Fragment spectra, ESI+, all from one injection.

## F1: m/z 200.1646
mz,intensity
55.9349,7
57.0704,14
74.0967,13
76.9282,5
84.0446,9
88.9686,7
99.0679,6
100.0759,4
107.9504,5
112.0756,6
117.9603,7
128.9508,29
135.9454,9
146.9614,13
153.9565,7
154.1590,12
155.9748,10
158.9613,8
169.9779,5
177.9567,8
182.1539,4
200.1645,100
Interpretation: Tentative composition C11H22NO2+. The call may need more than this one scan. RT = 3.9 min

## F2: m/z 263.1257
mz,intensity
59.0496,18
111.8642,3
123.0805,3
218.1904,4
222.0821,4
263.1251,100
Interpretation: By mass alone: 123.0805 C8H11O+, 59.0496 C3H7O+. RT = 3.9 min

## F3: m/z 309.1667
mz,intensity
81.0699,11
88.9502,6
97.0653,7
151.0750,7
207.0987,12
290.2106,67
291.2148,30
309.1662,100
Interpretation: By mass alone: 97.0653 C6H9O+, 81.0699 C6H9+. RT = 4.0 min

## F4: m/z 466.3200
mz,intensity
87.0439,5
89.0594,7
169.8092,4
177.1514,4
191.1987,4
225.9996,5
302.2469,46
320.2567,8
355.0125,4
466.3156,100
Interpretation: Formula candidates: C23H48NO6S+ (score 0.12, explains 67%). By mass alone: 89.0594 C4H9O2+, 87.0439 C4H7O2+. Possible markers: 89.0594 (polyethylene glycol unit). RT = 4.4 min

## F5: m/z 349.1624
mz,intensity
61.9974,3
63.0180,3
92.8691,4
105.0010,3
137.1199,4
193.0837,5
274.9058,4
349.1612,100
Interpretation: Tentatively C=CC(=O)OCC1(CC)COC(C(C)(C)COC(=O)C=C)OC1 (C17H26O6, [M+Na]+). RT = 4.5 min

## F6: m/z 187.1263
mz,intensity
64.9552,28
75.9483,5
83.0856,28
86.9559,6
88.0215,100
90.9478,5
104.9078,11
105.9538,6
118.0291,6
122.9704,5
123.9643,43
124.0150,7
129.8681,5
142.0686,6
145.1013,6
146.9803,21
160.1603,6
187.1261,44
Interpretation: Likely 3-cyclohexyl-1,1-dimethylthiourea, CN(C)C(=S)NC1CCCCC1 (C9H18N2S, [M+H]+). A better scan would help confirm this. RT = 4.5 min.
Structure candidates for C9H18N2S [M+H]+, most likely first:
0.73 3-cyclohexyl-1,1-dimethylthiourea, CN(C)C(=S)NC1CCCCC1
0.27 none of these
Peaks:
187.1261 precursor
142.0686 C7H12NS+ loss of C2H7N
88.0215 C3H6NS+ loss of C6H13N
83.0856 C6H11+

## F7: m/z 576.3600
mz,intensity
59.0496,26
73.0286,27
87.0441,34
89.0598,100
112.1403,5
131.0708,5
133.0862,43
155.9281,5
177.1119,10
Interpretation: Formula candidates: C25H54NO13+ (score 0.26, explains 90%). By mass alone: 133.0862 C6H13O3+, 131.0708 C6H11O3+, 89.0598 C4H9O2+, 87.0441 C4H7O2+, 73.0286 C3H5O2+, 59.0496 C3H7O+. Possible markers: 133.0862 (polyethylene glycol unit), 89.0598 (polyethylene glycol unit). RT = 4.6 min

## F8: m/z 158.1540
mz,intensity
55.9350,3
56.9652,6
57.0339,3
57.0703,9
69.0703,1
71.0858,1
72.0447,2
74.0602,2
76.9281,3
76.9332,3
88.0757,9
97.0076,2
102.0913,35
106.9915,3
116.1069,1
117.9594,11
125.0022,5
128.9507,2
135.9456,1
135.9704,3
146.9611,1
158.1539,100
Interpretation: Ion C9H20NO+, likely [M+H]+ of C9H19NO; structure open. A better scan would help confirm this. RT = 4.6 min.
Structure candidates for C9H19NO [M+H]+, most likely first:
0.29 Nonanamide, CCCCCCCCC(N)=O
0.14 N-butylpentanamide, CCCCNC(=O)CCCC
0.57 none of these
Peaks:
158.1539 precursor
116.1069 C6H14NO+ loss of C3H6
102.0913 C5H12NO+ loss of C4H8
88.0757 C4H10NO+ loss of C5H10
74.0602 C3H8NO+ loss of C6H12
72.0447 C3H6NO+ loss of C6H14
57.0703 C4H9+
57.0339 C3H5O+

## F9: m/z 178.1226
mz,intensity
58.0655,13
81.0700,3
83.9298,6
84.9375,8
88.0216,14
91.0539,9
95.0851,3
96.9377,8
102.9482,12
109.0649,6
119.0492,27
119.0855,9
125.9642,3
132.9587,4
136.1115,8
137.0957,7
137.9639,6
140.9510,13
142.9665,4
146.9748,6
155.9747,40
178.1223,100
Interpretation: Ion C11H16NO+, likely [M+H]+ of C11H15NO; structure open. RT = 4.7 min

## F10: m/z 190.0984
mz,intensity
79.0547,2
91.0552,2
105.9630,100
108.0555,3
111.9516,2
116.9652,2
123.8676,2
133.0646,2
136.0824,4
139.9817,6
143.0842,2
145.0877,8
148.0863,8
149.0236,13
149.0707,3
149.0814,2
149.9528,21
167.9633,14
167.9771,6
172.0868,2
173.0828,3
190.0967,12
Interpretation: Tentative composition C10H12N3O+. The call may need more than this one scan. Much of the strong signal is not assigned to this ion. RT = 5.2 min

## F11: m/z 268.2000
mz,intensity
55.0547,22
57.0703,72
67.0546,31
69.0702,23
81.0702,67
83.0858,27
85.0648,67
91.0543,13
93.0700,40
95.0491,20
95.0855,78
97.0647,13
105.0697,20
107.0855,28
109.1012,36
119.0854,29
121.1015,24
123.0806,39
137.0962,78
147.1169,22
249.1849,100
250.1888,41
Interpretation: By mass alone: 147.1169 C11H15+, 119.0854 C9H11+, 109.1012 C8H13+, 107.0855 C8H11+, 105.0697 C8H9+, 97.0647 C6H9O+, 95.0855 C7H11+, 95.0491 C6H7O+, 85.0648 C5H9O+, 83.0858 C6H11+, 69.0702 C5H9+, 67.0546 C5H7+, 57.0703 C4H9+, 55.0547 C4H7+. RT = 5.3 min

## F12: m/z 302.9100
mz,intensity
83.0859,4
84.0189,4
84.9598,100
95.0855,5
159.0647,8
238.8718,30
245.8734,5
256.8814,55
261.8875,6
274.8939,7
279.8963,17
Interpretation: Likely inorganic or metal-containing ion. RT = 5.4 min

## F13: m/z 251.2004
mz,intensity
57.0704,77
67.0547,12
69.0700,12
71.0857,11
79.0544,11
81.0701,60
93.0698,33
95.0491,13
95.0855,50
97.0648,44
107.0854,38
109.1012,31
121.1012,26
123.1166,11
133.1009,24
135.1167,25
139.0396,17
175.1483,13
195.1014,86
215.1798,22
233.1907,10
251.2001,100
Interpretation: The ion is C16H27O2+. RT = 5.7 min.
Peaks:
251.2001 precursor
233.1907 C16H25O+ loss of H2O
215.1798 C16H23+ loss of 2 H2O
175.1483 C13H19+ loss of C3H8O2
135.1167 C10H15+
133.1009 C10H13+
123.1166 C9H15+
121.1012 C9H13+
109.1012 C8H13+
107.0854 C8H11+
97.0648 C6H9O+
95.0855 C7H11+
95.0491 C6H7O+
93.0698 C7H9+
81.0701 C6H9+
79.0544 C6H7+
71.0857 C5H11+
69.0700 C5H9+
67.0547 C5H7+
57.0704 C4H9+

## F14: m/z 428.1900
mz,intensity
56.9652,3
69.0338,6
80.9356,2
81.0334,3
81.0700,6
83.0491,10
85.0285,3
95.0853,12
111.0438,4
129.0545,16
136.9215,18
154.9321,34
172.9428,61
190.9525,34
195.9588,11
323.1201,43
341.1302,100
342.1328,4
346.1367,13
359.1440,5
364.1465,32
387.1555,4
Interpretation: By mass alone: 95.0853 C7H11+, 83.0491 C5H7O+, 81.0700 C6H9+, 69.0338 C4H5O+. RT = 5.8 min

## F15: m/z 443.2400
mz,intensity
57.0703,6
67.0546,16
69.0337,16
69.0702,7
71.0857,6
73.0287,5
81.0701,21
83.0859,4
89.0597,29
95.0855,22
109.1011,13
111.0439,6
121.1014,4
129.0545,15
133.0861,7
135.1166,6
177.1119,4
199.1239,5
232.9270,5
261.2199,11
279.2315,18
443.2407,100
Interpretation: Tentative composition C24H36NaO6+. RT = 5.9 min.
Peaks:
443.2407 precursor
279.2315 C18H31O2+
261.2199 C16H30NaO+
135.1166 C10H15+
129.0545 C6H9O3+
121.1014 C9H13+
111.0439 C6H7O2+
109.1011 C8H13+
95.0855 C7H11+
83.0859 C6H11+
81.0701 C6H9+
73.0287 C3H5O2+
71.0857 C5H11+
69.0702 C5H9+
69.0337 C4H5O+
67.0546 C5H7+
57.0703 C4H9+

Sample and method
Mass spectrometer: Q Exactive
Run details: method: C18 reverse phase, positive mode, Q Exactive; run type: blank
Dataset: ONR Primary - plasma
MassIVE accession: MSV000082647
